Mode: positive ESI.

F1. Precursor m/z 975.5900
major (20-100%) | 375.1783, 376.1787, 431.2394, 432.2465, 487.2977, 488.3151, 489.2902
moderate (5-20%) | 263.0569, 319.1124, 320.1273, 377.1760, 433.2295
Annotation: Best ion formula, uncertain: C58H87O8P2+. The selected precursor is its M+2 isotope peak. Retention time: 6.1 min.

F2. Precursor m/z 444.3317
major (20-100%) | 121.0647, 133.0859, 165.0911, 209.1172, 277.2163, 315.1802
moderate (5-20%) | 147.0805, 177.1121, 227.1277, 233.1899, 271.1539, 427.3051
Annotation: [M+NH4]+ of C24H42O6, probably CC(C)(C)CC(C)(C)c1ccc(OCCOCCOCCOCCOCCO)cc1. Retention time: 6.2 min.
Annotated peaks: 427.3051 = C24H43O6+ loss of NH3; 315.1802 = C16H27O6+ from *c1ccc(OCCOCCOCCOCCOCCO)cc1; 271.1539 = C14H23O5+; 233.1899 = C16H25O+ from *CCOc1ccc(C(C)(C)CC(C)(C)C)cc1; 227.1277 = C12H19O4+; 209.1172 = C12H17O3+; 165.0911 = C10H13O2+; 147.0805 = C10H11O+; 121.0647 = C8H9O+
Ranked candidates for C24H42O6 [M+NH4]+: 0.71 CC(C)(C)CC(C)(C)c1ccc(OCCOCCOCCOCCOCCO)cc1; 0.04 CCCCCC(C)(C)c1ccc(OCCOCCOCCOCCOCCO)cc1; 0.25 other

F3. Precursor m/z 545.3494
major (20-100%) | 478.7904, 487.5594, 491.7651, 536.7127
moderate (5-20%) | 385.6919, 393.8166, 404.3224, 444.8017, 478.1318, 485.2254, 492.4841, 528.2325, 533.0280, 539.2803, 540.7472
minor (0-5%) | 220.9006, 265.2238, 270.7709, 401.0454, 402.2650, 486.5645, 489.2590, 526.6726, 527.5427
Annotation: Best ion formula, uncertain: C31H50N2O4P+. Another ion of the same compound would help confirm this. Some main peaks are unassigned, so the spectrum may be mixed. Retention time: 6.2 min.

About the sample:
MS platform: LTQ Velos ETD
Method: lipidomics LC-MS/MS positive mode
Run type: pooled QC
Data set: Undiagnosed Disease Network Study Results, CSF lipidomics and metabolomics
